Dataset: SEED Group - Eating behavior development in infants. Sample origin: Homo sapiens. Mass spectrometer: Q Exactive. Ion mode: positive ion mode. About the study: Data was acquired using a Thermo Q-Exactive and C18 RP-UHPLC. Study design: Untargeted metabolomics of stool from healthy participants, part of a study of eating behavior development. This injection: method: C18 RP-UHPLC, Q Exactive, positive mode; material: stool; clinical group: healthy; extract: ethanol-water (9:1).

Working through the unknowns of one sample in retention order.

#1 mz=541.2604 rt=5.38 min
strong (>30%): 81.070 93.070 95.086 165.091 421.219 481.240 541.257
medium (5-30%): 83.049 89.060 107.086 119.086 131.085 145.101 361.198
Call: Mass differences fit C2H4O2 to 481.240, C6H12O6 to 361.198. Fragments with one fitting formula: 145.101 C11H13+, 131.085 C10H11+, 119.086 C9H11+, 107.086 C8H11+, 95.086 C7H11+, 93.070 C7H9+, 89.060 C4H9O2+, 83.049 C5H7O+, 81.070 C6H9+. Commonly read as 89.060 (polyethylene glycol unit), though other structures fit. Tentative formulas, best first: C22H41N2O13+ 0.41.

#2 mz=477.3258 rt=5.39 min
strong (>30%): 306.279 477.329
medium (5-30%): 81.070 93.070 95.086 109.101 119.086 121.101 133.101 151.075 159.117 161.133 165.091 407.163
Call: Fragments with one fitting formula: 161.133 C12H17+, 159.117 C12H15+, 119.086 C9H11+, 109.101 C8H13+, 95.086 C7H11+, 93.070 C7H9+, 81.070 C6H9+.

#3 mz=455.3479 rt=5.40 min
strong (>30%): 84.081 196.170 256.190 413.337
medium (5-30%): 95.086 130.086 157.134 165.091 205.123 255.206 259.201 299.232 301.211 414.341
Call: C25H47N2O5+; most likely C25H46N2O5 as [M+H]+. No structure assigned. (p = 0.85).
Peak formulas, by exact mass: m/z 84.081 C5H10N+ | m/z 95.086 C7H11+ | m/z 130.086 C6H12NO2+ | m/z 157.134 C8H17N2O+ | m/z 165.091 C10H13O2+ | m/z 196.170 C12H22NO+ | m/z 205.123 C13H17O2+ | m/z 255.206 C14H27N2O2+ | m/z 256.190 C14H26NO3+ | m/z 259.201 C13H27N2O3+ | m/z 299.232 C16H31N2O3+ | m/z 301.211 C15H29N2O4+ | m/z 413.337 C23H45N2O4+ loss of C2H2O

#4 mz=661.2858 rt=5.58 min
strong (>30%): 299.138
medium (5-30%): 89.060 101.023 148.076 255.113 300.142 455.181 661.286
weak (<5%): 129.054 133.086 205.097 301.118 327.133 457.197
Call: Fragments with one fitting formula: 101.023 C4H5O3+, 89.060 C4H9O2+.

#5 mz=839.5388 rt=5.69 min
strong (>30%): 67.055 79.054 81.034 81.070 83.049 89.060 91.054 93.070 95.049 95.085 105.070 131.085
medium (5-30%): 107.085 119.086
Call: Fragments with one fitting formula: 131.085 C10H11+, 119.086 C9H11+, 107.085 C8H11+, 105.070 C8H9+, 95.085 C7H11+, 95.049 C6H7O+, 93.070 C7H9+, 91.054 C7H7+, 89.060 C4H9O2+, 83.049 C5H7O+, 81.070 C6H9+, 81.034 C5H5O+, 79.054 C6H7+, 67.055 C5H7+. Commonly read as 91.054 (benzyl or tropylium), 89.060 (polyethylene glycol unit), though other structures fit.

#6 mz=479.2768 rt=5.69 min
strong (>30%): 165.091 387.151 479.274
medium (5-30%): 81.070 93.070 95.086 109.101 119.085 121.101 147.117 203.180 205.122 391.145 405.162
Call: Fragments with one fitting formula: 147.117 C11H15+, 119.085 C9H11+, 109.101 C8H13+, 95.086 C7H11+, 93.070 C7H9+, 81.070 C6H9+.

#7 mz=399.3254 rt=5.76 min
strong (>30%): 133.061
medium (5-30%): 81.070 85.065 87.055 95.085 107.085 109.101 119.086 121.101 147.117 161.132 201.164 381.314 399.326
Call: Ion formula C27H43O2+; adduct and structure open. Likely class: Steroids and steroid derivatives. A better scan would help confirm this. (p = 0.95).
Peak formulas, by exact mass: m/z 81.070 C6H9+ | m/z 85.065 C5H9O+ | m/z 95.085 C7H11+ | m/z 107.085 C8H11+ | m/z 109.101 C8H13+ | m/z 119.086 C9H11+ | m/z 147.117 C11H15+ | m/z 161.132 C12H17+ | m/z 201.164 C15H21+ | m/z 381.314 C27H41O+ loss of H2O | m/z 399.326 C27H43O2+ precursor

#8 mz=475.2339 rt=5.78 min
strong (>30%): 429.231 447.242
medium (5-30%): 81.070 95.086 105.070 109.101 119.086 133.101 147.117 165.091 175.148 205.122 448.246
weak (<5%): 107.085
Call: Fragments with one fitting formula: 147.117 C11H15+, 119.086 C9H11+, 109.101 C8H13+, 105.070 C8H9+, 95.086 C7H11+, 81.070 C6H9+.

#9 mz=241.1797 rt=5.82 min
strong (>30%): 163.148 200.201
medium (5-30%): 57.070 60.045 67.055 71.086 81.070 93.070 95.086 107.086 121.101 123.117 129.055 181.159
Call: Ion formula C14H25O3+; adduct and structure open. May be an in-source fragment. (p = 0.99).
Peak formulas, by exact mass: m/z 57.070 C4H9+ | m/z 67.055 C5H7+ | m/z 71.086 C5H11+ | m/z 81.070 C6H9+ | m/z 93.070 C7H9+ | m/z 95.086 C7H11+ | m/z 107.086 C8H11+ | m/z 123.117 C9H15+ | m/z 129.055 C6H9O3+ | m/z 163.148 C12H19+ loss of C2H6O3 | m/z 181.159 C12H21O+ loss of C2H4O2

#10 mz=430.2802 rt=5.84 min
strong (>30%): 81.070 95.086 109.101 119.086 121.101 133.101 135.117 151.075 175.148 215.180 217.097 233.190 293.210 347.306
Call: Ion formula C22H40NO7+; adduct and structure open. (p = 0.97).
Peak formulas, by exact mass: m/z 81.070 C6H9+ | m/z 95.086 C7H11+ | m/z 109.101 C8H13+ | m/z 119.086 C9H11+ | m/z 135.117 C10H15+ | m/z 151.075 C9H11O2+ | m/z 175.148 C13H19+ | m/z 215.180 C16H23+ | m/z 233.190 C16H25O+ | m/z 293.210 C18H29O3+

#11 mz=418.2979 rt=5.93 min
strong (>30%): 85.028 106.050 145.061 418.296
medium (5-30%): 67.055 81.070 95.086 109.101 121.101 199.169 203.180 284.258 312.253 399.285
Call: Tentative composition C21H41N2O6+. The selected precursor is its M+1 isotope peak. (p = 0.64)

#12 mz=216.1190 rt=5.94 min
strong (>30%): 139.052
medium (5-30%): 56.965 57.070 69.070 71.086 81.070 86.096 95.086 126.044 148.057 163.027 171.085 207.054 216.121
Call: Mass differences fit C5H8 to 148.057. Fragments with one fitting formula: 86.096 C5H12N+, 71.086 C5H11+.

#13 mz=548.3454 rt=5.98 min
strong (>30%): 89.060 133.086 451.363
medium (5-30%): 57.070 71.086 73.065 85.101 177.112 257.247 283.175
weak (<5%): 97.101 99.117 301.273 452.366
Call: [M+NH4]+ of C24H50O10S; a weak lead is CCCCCCCCCCCCOCCOCCOCCOCCOCCOCCOS(=O)(=O)O or something close to it. (p = 0.59).
Structure candidates for C24H50O10S [M+NH4]+, most likely first: CCCCCCCCCCCCOCCOCCOCCOCCOCCOCCOS(=O)(=O)O (59%) | none of these (41%)
Peak formulas, by exact mass: m/z 57.070 C4H9+ | m/z 71.086 C5H11+ | m/z 73.065 C4H9O+ | m/z 85.101 C6H13+ | m/z 89.060 C4H9O2+ | m/z 177.112 C8H17O4+ | m/z 257.247 C16H33O2+ | m/z 283.175 C12H27O7+ | m/z 451.363 C24H51O7+ loss of H3NO3S

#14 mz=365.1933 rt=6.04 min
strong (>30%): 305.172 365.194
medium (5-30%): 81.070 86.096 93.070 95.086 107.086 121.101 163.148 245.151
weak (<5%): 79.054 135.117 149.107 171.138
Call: Mass differences fit C2H4O2 to 305.172. Fragments with one fitting formula: 171.138 C10H19O2+, 163.148 C12H19+, 149.107 C9H13N2+, 135.117 C10H15+, 107.086 C8H11+, 95.086 C7H11+, 93.070 C7H9+, 86.096 C5H12N+, 81.070 C6H9+, 79.054 C6H7+. Commonly read as 86.096 (leucine or isoleucine immonium), though other structures fit. Tentative formulas, best first: C16H25N6O4+ 0.10.

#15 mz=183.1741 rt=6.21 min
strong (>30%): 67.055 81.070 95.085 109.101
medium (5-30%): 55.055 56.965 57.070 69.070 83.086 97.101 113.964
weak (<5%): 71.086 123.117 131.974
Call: C12H23O+; most likely C12H22O as [M+H]+. No structure assigned. (p = 0.70).
Peak formulas, by exact mass: m/z 55.055 C4H7+ | m/z 57.070 C4H9+ | m/z 67.055 C5H7+ | m/z 69.070 C5H9+ | m/z 81.070 C6H9+ | m/z 83.086 C6H11+ | m/z 95.085 C7H11+ loss of C5H12O | m/z 97.101 C7H13+ loss of C5H10O | m/z 109.101 C8H13+ loss of C4H10O | m/z 123.117 C9H15+ loss of C3H8O
